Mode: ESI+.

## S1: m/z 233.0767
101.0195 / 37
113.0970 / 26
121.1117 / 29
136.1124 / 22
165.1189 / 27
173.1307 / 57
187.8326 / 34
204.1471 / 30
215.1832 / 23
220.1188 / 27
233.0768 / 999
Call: Best ion formula, uncertain: C11H14NaO4+. This ion alone may not settle the call. Retention time: 5.7 min.

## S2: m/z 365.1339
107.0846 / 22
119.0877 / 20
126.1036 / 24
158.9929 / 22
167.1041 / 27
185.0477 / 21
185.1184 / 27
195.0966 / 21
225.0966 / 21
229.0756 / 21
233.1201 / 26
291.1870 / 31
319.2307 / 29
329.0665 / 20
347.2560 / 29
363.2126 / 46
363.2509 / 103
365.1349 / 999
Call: The ion is C20H22NaO5+. This ion alone may not settle the call. Retention time: 5.7 min.

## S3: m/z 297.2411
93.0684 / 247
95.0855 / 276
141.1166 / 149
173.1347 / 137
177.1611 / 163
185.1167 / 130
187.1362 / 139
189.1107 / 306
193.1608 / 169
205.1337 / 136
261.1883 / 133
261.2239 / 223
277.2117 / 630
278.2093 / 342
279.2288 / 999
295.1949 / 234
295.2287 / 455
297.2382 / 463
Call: Best ion formula, uncertain: C18H33O3+. Retention time: 5.7 min.

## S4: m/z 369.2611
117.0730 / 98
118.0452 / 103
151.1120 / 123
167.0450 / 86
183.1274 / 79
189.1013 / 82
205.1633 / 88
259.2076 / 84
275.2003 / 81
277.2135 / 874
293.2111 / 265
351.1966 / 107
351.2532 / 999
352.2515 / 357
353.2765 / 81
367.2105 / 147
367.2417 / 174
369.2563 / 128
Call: Best ion formula, uncertain: C21H37O5+. Estimated probability 0.57. Retention time: 5.8 min.
Peak formulas, by exact mass: 151.1120 C10H15O+; 259.2076 C18H27O+ (loss of C3H10O4); 275.2003 C18H27O2+ (loss of C3H10O3); 277.2135 C18H29O2+ (loss of C3H8O3); 293.2111 C18H29O3+ (loss of C3H8O2); 351.2532 C21H35O4+ (loss of H2O)

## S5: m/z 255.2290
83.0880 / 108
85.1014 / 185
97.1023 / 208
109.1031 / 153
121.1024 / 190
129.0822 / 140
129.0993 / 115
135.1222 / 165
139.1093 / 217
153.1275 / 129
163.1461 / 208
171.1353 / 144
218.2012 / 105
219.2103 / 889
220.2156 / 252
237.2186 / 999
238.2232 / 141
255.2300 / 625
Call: Best ion formula, uncertain: C16H31O2+. Retention time: 5.8 min.

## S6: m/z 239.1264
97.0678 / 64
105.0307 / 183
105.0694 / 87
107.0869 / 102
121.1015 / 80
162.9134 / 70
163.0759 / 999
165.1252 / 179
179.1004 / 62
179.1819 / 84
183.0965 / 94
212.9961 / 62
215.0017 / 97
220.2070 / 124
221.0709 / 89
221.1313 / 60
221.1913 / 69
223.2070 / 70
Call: Ion C13H19O4+, likely [M+H]+ of C13H18O4; structure open. This scan alone may not settle the call. Estimated probability 0.92. Retention time: 5.8 min.
Peak formulas, by exact mass: 105.0694 C8H9+ (loss of C5H10O4); 107.0869 C8H11+ (loss of C5H8O4); 121.1015 C9H13+ (loss of C4H6O4); 163.0759 C10H11O2+ (loss of C3H8O2)

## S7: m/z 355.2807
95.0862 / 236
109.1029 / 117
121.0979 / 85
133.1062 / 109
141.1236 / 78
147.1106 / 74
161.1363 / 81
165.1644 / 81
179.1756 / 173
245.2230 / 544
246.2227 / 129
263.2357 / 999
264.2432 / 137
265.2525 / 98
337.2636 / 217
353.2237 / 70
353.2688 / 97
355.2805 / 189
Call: Best ion formula, uncertain: C21H39O4+. Estimated probability 0.67. Retention time: 5.8 min.
Peak formulas, by exact mass: 95.0862 C7H11+; 109.1029 C8H13+; 165.1644 C12H21+ (loss of C9H18O4); 263.2357 C18H31O+ (loss of C3H8O3); 265.2525 C18H33O+ (loss of C3H6O3); 355.2805 C21H39O4+ (precursor)

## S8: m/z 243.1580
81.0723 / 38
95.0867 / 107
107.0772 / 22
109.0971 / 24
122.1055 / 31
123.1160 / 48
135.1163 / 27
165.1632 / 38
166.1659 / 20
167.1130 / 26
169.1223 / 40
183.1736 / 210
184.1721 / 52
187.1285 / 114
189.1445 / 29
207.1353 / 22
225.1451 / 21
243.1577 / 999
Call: Best ion formula, uncertain: C13H23O4+. Estimated probability 0.57. Retention time: 5.9 min.
Peak formulas, by exact mass: 95.0867 C7H11+ (loss of C6H12O4); 123.1160 C9H15+ (loss of C4H8O4); 135.1163 C10H15+ (loss of C3H8O4); 165.1632 C12H21+ (loss of CH2O4); 169.1223 C10H17O2+ (loss of C3H6O2); 243.1577 C13H23O4+ (precursor)

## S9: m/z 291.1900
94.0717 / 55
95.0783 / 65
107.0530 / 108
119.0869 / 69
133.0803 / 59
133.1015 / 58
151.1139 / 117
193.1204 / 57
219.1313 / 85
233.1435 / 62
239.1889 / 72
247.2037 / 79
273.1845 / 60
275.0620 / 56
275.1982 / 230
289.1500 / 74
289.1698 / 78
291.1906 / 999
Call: Not annotated. Retention time: 5.9 min.

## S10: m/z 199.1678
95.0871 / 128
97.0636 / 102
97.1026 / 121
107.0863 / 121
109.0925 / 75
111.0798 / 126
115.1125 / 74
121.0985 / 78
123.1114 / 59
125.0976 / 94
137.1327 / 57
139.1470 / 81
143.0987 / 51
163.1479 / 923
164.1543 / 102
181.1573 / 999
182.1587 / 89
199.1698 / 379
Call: Likely gamma-Dodecalactone, CCCCCCCCC1CCC(=O)O1 or a close isomer (C12H22O2, [M+H]+). Estimated probability 0.71. Retention time: 5.9 min.
Peak formulas, by exact mass: 95.0871 C7H11+ (loss of C5H12O2); 97.0636 C6H9O+ (loss of C6H14O); 97.1026 C7H13+ (loss of C5H10O2); 107.0863 C8H11+ (loss of C4H12O2); 111.0798 C7H11O+ (loss of C5H12O); 115.1125 C7H15O+ (loss of C5H8O); 125.0976 C8H13O+ (loss of C4H10O); 137.1327 C10H17+ (loss of C2H6O2); 139.1470 C10H19+ (loss of C2H4O2); 163.1479 C12H19+ (loss of 2 H2O); 181.1573 C12H21O+ (loss of H2O); 199.1698 C12H23O2+ (precursor)
Possible structures for C12H22O2 [M+H]+ (probability): 5-Dodecanolide, CCCCCCCC1CCCC(=O)O1, p=0.30; gamma-Dodecalactone, CCCCCCCCC1CCC(=O)O1, p=0.09; 7-Hexyloxepan-2-one, CCCCCCC1CCCCC(=O)O1, p=0.09; other, p=0.52

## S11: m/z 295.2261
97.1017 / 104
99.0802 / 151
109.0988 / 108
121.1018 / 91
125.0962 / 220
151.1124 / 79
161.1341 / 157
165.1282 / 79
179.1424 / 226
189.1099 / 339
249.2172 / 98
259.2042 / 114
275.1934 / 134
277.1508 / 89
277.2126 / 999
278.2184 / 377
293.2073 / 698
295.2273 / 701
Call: Ion C18H31O3+, likely [M+H]+ of C18H30O3; structure open. Retention time: 6.0 min.

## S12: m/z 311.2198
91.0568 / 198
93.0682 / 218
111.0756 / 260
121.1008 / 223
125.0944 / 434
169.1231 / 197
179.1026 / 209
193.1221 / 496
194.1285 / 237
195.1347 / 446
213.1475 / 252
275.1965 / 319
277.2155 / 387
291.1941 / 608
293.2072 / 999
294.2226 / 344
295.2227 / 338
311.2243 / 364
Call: Best ion formula, uncertain: C18H31O4+. This scan alone may not settle the call. Retention time: 6.0 min.

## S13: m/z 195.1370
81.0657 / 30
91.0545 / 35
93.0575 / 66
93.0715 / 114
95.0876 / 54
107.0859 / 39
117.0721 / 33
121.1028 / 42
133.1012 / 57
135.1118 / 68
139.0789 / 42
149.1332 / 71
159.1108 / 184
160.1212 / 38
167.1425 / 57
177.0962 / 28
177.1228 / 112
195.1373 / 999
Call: The ion is C12H19O2+. Retention time: 6.0 min.

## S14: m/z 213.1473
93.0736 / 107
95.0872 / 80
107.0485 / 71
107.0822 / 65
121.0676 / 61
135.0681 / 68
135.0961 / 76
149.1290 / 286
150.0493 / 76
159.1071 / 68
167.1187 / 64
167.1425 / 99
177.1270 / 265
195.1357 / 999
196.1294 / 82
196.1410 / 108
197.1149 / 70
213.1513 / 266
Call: Best ion formula, uncertain: C12H21O3+. Retention time: 6.0 min.

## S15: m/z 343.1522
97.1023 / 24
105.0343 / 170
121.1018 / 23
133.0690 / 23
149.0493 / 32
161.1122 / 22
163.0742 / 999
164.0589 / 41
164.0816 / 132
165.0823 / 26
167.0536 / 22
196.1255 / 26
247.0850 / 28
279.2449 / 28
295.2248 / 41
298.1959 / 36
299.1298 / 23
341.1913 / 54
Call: [M+H]+ of C20H22O5; best candidate, uncertain: Di(propylene glycol) dibenzoate, CC(COCC(C)OC(=O)c1ccccc1)OC(=O)c1ccccc1. Class: Benzene and substituted derivatives. Estimated probability 0.58. Retention time: 6.0 min.
Peak formulas, by exact mass: 105.0343 C7H5O+; 163.0742 C10H11O2+ (loss of C10H12O3)
Possible structures for C20H22O5 [M+H]+ (probability): Di(propylene glycol) dibenzoate, CC(COCC(C)OC(=O)c1ccccc1)OC(=O)c1ccccc1, p=0.58; 2-(2-benzoyloxypropoxy)propyl benzoate, CC(COC(=O)c1ccccc1)OCC(C)OC(=O)c1ccccc1, p=0.11; 3-(3-benzoyloxypropoxy)propyl benzoate, O=C(OCCCOCCCOC(=O)c1ccccc1)c1ccccc1, p=0.10; 2-(1-benzoyloxypropan-2-yloxy)propyl benzoate, CC(COC(=O)c1ccccc1)OC(C)COC(=O)c1ccccc1, p=0.09; other, p=0.12

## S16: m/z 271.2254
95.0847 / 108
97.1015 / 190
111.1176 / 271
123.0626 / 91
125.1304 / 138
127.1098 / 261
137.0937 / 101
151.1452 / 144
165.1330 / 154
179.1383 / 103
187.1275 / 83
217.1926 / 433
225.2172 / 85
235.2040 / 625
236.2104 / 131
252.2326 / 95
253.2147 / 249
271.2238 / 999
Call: Best ion formula, uncertain: C16H31O3+. Retention time: 6.0 min.

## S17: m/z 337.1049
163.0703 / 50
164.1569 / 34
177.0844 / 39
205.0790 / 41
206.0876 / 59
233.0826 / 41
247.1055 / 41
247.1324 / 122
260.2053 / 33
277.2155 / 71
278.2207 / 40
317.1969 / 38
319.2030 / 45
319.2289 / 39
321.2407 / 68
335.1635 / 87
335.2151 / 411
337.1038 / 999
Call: Best ion formula, uncertain: C18H18NaO5+. This ion alone may not settle the call. Retention time: 6.1 min.

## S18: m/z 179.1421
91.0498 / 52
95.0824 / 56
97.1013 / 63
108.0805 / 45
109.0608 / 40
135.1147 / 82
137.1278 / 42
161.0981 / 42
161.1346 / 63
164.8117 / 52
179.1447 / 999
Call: Best ion formula, uncertain: C12H19O+. Retention time: 6.1 min.

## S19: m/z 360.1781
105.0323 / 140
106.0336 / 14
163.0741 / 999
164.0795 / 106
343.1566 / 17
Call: [M+NH4]+ of C20H22O5; best candidate, uncertain: Di(propylene glycol) dibenzoate, CC(COCC(C)OC(=O)c1ccccc1)OC(=O)c1ccccc1. Estimated probability 0.63. Retention time: 6.1 min.
Peak formulas, by exact mass: 105.0323 C7H5O+; 163.0741 C10H11O2+ (loss of C10H15NO3)
Possible structures for C20H22O5 [M+NH4]+ (probability): Di(propylene glycol) dibenzoate, CC(COCC(C)OC(=O)c1ccccc1)OC(=O)c1ccccc1, p=0.63; 2-(2-benzoyloxypropoxy)propyl benzoate, CC(COC(=O)c1ccccc1)OCC(C)OC(=O)c1ccccc1, p=0.14; 2-(1-benzoyloxypropan-2-yloxy)propyl benzoate, CC(COC(=O)c1ccccc1)OC(C)COC(=O)c1ccccc1, p=0.06; 3-(3-benzoyloxypropoxy)propyl benzoate, O=C(OCCCOCCCOC(=O)c1ccccc1)c1ccccc1, p=0.04; other, p=0.13

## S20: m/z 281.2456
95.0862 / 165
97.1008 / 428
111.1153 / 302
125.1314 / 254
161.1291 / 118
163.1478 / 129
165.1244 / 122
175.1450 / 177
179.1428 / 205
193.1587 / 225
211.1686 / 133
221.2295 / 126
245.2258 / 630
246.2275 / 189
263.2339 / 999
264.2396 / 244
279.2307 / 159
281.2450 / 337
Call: The ion is C18H33O2+. Estimated probability 1.00. Retention time: 6.2 min.
Peak formulas, by exact mass: 95.0862 C7H11+ (loss of C11H22O2); 97.1008 C7H13+ (loss of C11H20O2); 111.1153 C8H15+ (loss of C10H18O2); 125.1314 C9H17+ (loss of C9H16O2); 163.1478 C12H19+ (loss of C6H14O2); 179.1428 C12H19O+ (loss of C6H14O); 193.1587 C13H21O+ (loss of C5H12O); 211.1686 C13H23O2+ (loss of C5H10); 245.2258 C18H29+ (loss of 2 H2O); 281.2450 C18H33O2+ (precursor)

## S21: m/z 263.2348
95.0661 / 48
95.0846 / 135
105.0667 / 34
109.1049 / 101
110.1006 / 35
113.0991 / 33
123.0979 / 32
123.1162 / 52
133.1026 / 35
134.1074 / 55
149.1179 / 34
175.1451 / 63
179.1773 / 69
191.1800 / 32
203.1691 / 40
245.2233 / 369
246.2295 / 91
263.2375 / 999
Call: Best ion formula, uncertain: C18H31O+. Retention time: 6.2 min.

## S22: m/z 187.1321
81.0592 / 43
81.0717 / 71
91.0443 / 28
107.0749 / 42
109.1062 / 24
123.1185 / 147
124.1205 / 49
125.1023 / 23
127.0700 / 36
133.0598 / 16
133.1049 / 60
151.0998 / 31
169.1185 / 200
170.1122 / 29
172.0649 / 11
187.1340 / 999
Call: Best ion formula, uncertain: C10H19O3+. Retention time: 6.2 min.

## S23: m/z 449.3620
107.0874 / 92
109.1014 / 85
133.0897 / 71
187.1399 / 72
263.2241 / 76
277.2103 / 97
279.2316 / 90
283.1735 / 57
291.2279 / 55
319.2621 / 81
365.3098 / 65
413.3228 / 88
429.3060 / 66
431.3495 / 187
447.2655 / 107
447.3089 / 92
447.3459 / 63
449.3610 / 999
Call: Best ion formula, uncertain: C28H49O4+. Retention time: 6.2 min.

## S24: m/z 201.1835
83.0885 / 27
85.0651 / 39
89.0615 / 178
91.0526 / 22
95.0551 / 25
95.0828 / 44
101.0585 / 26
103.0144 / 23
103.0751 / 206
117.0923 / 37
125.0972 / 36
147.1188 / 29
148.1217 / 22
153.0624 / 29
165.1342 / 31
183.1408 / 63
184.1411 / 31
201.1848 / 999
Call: Best ion formula, uncertain: C12H25O2+. Retention time: 6.3 min.

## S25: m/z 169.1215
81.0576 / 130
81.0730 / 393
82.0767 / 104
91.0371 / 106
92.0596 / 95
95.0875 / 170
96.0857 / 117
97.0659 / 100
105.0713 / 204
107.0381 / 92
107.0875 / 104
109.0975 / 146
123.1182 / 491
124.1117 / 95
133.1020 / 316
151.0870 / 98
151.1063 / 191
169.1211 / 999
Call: Ion C10H17O2+, likely [M+H]+ of C10H16O2; structure open. Retention time: 6.3 min.

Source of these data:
Organism or sample type: Homo sapiens
Mass spectrometer: maXis
Clinical group: deceased
Treatment: decomposition of donor body outdoors
Method: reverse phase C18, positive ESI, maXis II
Material: skin swab
Extract: 80% methanol
Project: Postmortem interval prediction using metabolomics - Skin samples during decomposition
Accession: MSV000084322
